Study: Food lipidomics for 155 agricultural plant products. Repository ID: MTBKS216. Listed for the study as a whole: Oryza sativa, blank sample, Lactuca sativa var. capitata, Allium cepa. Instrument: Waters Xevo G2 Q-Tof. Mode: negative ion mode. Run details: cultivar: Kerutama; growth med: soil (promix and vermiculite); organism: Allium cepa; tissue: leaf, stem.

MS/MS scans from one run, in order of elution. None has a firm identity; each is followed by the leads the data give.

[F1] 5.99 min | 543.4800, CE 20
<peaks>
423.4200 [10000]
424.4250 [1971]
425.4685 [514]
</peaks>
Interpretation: Likely formula C36H64O3 ([M-H]-, ion C36H63O3-). (p = 0.76).
Annotated peaks: 423.4200 = C28H55O2-
Candidates for C36H64O3 [M-H]-, with the chance of each: Bongardol, CCCCCCCCCCCCCCCCCCCCCCCCCCCC(=O)OCCc1ccc(O)cc1, p=0.35 | something else, p=0.65

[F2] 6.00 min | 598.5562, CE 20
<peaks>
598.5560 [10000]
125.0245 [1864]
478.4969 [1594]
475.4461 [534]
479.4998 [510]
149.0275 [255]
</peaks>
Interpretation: Ion formula probably C40H72NO2-. A better scan would help confirm this.

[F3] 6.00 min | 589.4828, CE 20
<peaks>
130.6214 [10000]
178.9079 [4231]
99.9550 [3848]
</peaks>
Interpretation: Ion formula probably C37H65O5-. This ion alone may not settle the call. Some main peaks are unassigned, so the spectrum may be mixed.

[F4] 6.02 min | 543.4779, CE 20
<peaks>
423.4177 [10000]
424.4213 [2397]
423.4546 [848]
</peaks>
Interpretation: [M-H]- of C36H64O3; a weak lead is Bongardol, CCCCCCCCCCCCCCCCCCCCCCCCCCCC(=O)OCCc1ccc(O)cc1 or something close to it. (p = 0.66).
Annotated peaks: 423.4177 = C28H55O2- | 423.4546 = C29H59O-
Candidates for C36H64O3 [M-H]-, with the chance of each: Bongardol, CCCCCCCCCCCCCCCCCCCCCCCCCCCC(=O)OCCc1ccc(O)cc1, p=0.66 | something else, p=0.34

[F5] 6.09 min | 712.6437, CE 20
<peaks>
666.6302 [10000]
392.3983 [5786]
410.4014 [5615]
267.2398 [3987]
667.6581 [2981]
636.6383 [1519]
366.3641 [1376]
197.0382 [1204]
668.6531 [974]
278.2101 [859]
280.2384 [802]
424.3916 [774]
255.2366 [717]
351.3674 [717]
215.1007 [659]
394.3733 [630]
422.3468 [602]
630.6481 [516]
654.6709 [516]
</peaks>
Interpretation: Composition C43H86NO6-; not identified further.

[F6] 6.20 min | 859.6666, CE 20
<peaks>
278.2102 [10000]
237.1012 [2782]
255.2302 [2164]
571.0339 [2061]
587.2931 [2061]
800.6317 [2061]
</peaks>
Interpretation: Ion formula probably C52H91O9-. A better scan would help confirm this.

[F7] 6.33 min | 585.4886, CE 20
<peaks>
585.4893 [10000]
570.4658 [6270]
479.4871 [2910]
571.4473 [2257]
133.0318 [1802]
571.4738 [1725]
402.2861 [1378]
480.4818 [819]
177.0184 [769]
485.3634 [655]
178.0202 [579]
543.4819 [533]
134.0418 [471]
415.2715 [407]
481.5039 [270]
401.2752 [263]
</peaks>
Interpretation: Likely formula C38H66O4 ([M-H]-, ion C38H65O4-). (p = 0.77).
Annotated peaks: 177.0184 = C9H5O4- | 485.3634 = C31H49O4- | 570.4658 = C37H62O4-• | 571.4738 = C37H63O4- | 585.4893 = C38H65O4- precursor
Candidates for C38H66O4 [M-H]-, with the chance of each: octacosyl (E)-3-(4-hydroxy-3-methoxyphenyl)prop-2-enoate, CCCCCCCCCCCCCCCCCCCCCCCCCCCCOC(=O)C=Cc1ccc(O)c(OC)c1, p=0.23 | Erythrinasinate A, CCCCCCCCCCCCCCCCCCCCCCCCCCCCOC(=O)C=Cc1ccc(OC)c(O)c1, p=0.08 | something else, p=0.69

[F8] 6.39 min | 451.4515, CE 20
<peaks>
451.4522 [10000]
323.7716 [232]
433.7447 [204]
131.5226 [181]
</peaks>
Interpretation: Ion formula probably C30H59O2-. A better scan would help confirm this.
